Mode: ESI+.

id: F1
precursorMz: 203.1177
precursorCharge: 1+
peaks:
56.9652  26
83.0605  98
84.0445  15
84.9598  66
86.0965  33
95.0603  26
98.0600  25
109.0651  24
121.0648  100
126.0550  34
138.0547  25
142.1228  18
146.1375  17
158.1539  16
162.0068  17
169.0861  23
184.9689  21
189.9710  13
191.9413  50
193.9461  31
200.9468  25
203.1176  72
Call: Ion C12H15N2O+, likely [M+H]+ of C12H14N2O; structure open. It comes off at 1.3 min.

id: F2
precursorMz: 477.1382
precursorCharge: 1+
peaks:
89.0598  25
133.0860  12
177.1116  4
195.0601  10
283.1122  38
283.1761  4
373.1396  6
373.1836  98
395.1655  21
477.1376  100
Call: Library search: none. No confident formula. Small ions: 89.0598 C4H9O2+. Commonly read as 89.0598 (polyethylene glycol unit), though other structures fit. It comes off at 1.4 min.

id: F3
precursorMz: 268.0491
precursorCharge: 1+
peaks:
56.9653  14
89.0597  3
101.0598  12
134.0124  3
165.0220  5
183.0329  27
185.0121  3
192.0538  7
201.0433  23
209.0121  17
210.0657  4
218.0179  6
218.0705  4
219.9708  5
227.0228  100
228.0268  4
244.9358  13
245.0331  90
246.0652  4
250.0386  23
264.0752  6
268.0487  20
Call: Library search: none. No confident formula. Neutral losses: H2O to 250.0386. Small ions: 101.0598 C5H9O2+. It comes off at 1.4 min.

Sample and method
Organism or sample type: Homo sapiens
Instrument: Q Exactive
Study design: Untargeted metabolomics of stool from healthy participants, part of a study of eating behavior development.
Extract: ethanol-water (9:1)
Method: C18 RP-UHPLC, Q Exactive, positive mode
Material: stool
Clinical group: healthy
Data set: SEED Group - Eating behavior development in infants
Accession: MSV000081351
